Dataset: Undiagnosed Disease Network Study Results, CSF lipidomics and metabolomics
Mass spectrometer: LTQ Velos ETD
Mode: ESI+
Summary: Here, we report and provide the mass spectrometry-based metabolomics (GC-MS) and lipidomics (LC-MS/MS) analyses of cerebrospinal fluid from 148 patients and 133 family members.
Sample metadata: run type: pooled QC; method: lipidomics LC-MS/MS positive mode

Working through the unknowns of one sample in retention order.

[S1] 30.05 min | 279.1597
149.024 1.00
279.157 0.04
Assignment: Ion C16H23O4+, likely [M+H]+ of C16H22O4; structure open.
Structure candidates for C16H22O4 [M+H]+, most likely first: Dibutyl phthalate, CCCCOC(=O)c1ccccc1C(=O)OCCCC: 0.34; Diisobutyl phthalate, CC(C)COC(=O)c1ccccc1C(=O)OCC(C)C: 0.05; Octyl hydrogen phthalate, CCCCCCCCOC(=O)c1ccccc1C(=O)O: 0.05; not listed: 0.56

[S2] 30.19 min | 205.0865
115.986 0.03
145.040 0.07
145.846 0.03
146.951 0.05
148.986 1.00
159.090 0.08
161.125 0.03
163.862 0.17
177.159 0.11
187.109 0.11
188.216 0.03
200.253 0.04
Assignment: Ion formula probably C12H13O3+. A better scan would help confirm this. Some main peaks are unassigned, so the spectrum may be mixed.

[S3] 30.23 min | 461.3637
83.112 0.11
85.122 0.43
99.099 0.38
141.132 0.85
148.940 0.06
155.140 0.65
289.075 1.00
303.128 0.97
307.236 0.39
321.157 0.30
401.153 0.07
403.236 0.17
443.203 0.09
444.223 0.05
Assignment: Ion formula probably C29H49O4+. Another ion of the same compound would help confirm this. Some main peaks are unassigned, so the spectrum may be mixed.

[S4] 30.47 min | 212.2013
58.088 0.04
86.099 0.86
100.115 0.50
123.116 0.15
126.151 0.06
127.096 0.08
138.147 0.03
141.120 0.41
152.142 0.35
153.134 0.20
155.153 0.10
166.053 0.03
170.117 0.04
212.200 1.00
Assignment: Ion formula probably C13H26NO+.

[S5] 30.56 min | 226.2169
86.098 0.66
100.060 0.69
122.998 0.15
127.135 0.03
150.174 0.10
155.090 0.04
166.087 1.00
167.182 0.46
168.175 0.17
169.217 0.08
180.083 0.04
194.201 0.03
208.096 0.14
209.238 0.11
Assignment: Ion formula probably C14H28NO+. A better scan would help confirm this.

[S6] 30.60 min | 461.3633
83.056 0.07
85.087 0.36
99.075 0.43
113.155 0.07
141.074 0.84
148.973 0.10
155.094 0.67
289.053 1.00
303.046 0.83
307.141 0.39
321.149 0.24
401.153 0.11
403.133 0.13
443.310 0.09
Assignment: Ion formula probably C29H49O4+. Another ion of the same compound would help confirm this. Some main peaks are unassigned, so the spectrum may be mixed.

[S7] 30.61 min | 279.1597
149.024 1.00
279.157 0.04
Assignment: Ion C16H23O4+, likely [M+H]+ of C16H22O4; structure open.
Structure candidates for C16H22O4 [M+H]+, most likely first: Dibutyl phthalate, CCCCOC(=O)c1ccccc1C(=O)OCCCC: 0.34; Diisobutyl phthalate, CC(C)COC(=O)c1ccccc1C(=O)OCC(C)C: 0.07; Octyl hydrogen phthalate, CCCCCCCCOC(=O)c1ccccc1C(=O)O: 0.06; not listed: 0.53

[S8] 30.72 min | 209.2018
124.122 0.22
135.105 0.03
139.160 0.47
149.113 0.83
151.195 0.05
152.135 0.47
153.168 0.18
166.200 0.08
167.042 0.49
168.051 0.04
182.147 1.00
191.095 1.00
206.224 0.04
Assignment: Composition C13H25N2+; not identified further. A better scan would help confirm this.

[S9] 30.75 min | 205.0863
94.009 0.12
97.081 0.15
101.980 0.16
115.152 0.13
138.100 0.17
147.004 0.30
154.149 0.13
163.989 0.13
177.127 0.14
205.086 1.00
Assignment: Ion formula probably C12H13O3+. A better scan would help confirm this.

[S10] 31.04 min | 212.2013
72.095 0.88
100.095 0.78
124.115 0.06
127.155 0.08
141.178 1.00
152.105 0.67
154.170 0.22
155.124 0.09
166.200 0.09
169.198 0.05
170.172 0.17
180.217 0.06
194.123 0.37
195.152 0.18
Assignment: Ion formula probably C13H26NO+. Some main peaks are unassigned, so the spectrum may be mixed.

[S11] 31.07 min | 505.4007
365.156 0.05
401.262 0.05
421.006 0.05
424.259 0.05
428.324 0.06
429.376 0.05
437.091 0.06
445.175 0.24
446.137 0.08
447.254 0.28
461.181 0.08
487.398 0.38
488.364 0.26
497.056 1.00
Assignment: Ion formula probably C30H53N2O4+. A better scan would help confirm this. Some main peaks are unassigned, so the spectrum may be mixed.

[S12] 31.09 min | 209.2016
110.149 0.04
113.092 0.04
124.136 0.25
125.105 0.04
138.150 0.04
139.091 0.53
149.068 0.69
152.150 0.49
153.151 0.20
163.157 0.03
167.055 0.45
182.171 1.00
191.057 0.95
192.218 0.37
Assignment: Composition C13H25N2+; not identified further. A better scan would help confirm this.

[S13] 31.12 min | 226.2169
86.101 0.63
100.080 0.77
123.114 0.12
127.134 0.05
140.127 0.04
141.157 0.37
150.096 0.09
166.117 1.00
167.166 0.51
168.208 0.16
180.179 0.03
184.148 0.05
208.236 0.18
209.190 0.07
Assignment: Ion formula probably C14H28NO+. A better scan would help confirm this. Some main peaks are unassigned, so the spectrum may be mixed.

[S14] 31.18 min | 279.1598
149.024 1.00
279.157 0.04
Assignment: Ion C16H23O4+, likely [M+H]+ of C16H22O4; structure open.
Structure candidates for C16H22O4 [M+H]+, most likely first: Dibutyl phthalate, CCCCOC(=O)c1ccccc1C(=O)OCCCC: 0.34; Diisobutyl phthalate, CC(C)COC(=O)c1ccccc1C(=O)OCC(C)C: 0.07; Octyl hydrogen phthalate, CCCCCCCCOC(=O)c1ccccc1C(=O)O: 0.07; not listed: 0.52

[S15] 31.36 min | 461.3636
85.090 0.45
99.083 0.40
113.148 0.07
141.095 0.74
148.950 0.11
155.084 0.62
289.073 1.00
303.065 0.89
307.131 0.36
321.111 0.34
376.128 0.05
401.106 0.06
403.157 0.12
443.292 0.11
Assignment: Ion formula probably C29H49O4+. Another ion of the same compound would help confirm this. Some main peaks are unassigned, so the spectrum may be mixed.

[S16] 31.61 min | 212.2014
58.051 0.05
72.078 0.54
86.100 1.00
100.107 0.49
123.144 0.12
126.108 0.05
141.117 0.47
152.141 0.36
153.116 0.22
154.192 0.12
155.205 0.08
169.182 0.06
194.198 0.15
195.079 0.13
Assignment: Ion formula probably C13H26NO+. Some main peaks are unassigned, so the spectrum may be mixed.

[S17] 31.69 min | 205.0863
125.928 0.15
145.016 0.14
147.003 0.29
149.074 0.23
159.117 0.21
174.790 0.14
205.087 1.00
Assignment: Ion formula probably C12H13O3+. A better scan would help confirm this.

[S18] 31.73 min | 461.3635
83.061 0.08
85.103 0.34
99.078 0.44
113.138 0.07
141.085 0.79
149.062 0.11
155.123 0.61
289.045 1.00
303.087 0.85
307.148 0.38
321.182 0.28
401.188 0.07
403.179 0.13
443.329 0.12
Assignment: Ion formula probably C29H49O4+. Another ion of the same compound would help confirm this. Some main peaks are unassigned, so the spectrum may be mixed.

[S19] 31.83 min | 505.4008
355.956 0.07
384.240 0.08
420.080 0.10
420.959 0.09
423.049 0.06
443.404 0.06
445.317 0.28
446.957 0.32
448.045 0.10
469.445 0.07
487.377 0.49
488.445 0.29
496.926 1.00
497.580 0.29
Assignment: Ion formula probably C30H53N2O4+. A better scan would help confirm this.

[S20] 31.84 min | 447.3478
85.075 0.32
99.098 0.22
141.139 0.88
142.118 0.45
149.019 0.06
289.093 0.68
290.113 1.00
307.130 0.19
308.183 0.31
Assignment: Ion formula probably C28H47O4+. A better scan would help confirm this. Some main peaks are unassigned, so the spectrum may be mixed.

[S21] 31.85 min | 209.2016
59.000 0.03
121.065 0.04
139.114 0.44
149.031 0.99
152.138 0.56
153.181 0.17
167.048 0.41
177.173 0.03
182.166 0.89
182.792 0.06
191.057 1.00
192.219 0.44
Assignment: Ion formula probably C13H25N2+. A better scan would help confirm this.

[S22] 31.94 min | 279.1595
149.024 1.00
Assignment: Ion C16H23O4+, likely [M+H]+ of C16H22O4; structure open. Class: Benzene and substituted derivatives.
Structure candidates for C16H22O4 [M+H]+, most likely first: Dibutyl phthalate, CCCCOC(=O)c1ccccc1C(=O)OCCCC: 0.34; Diisobutyl phthalate, CC(C)COC(=O)c1ccccc1C(=O)OCC(C)C: 0.07; Octyl hydrogen phthalate, CCCCCCCCOC(=O)c1ccccc1C(=O)O: 0.06; not listed: 0.53

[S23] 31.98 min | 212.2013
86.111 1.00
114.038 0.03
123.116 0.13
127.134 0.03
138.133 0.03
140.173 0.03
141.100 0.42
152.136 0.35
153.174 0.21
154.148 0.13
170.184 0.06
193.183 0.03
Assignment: Ion formula probably C13H26NO+. A better scan would help confirm this. Some main peaks are unassigned, so the spectrum may be mixed.

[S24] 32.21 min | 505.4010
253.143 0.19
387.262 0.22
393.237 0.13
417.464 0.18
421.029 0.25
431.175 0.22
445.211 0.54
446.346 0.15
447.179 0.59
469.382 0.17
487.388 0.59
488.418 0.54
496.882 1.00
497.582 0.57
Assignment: Ion formula probably C30H53N2O4+.

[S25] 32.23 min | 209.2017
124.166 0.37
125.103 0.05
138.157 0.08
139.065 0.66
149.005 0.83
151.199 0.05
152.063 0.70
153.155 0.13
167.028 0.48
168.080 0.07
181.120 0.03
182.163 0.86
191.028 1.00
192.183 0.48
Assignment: Ion formula probably C13H25N2+. A better scan would help confirm this.

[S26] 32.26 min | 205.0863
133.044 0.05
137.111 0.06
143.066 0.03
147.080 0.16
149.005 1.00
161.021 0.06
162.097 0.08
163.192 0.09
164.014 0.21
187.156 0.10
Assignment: Ion formula probably C12H13O3+. A better scan would help confirm this. Some main peaks are unassigned, so the spectrum may be mixed.

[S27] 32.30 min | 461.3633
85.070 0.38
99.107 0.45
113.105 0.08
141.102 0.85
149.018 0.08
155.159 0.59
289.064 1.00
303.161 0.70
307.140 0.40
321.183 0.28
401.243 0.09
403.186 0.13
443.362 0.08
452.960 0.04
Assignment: Ion formula probably C29H49O4+. Another ion of the same compound would help confirm this. Some main peaks are unassigned, so the spectrum may be mixed.

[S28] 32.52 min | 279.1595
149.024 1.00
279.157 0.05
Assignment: Ion C16H23O4+, likely [M+H]+ of C16H22O4; structure open.
Structure candidates for C16H22O4 [M+H]+, most likely first: Dibutyl phthalate, CCCCOC(=O)c1ccccc1C(=O)OCCCC: 0.34; Diisobutyl phthalate, CC(C)COC(=O)c1ccccc1C(=O)OCC(C)C: 0.05; Octyl hydrogen phthalate, CCCCCCCCOC(=O)c1ccccc1C(=O)O: 0.05; not listed: 0.56

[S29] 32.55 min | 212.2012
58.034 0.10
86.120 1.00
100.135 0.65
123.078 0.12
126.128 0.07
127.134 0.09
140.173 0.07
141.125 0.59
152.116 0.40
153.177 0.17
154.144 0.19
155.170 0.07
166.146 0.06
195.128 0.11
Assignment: Ion formula probably C13H26NO+. A better scan would help confirm this. Some main peaks are unassigned, so the spectrum may be mixed.
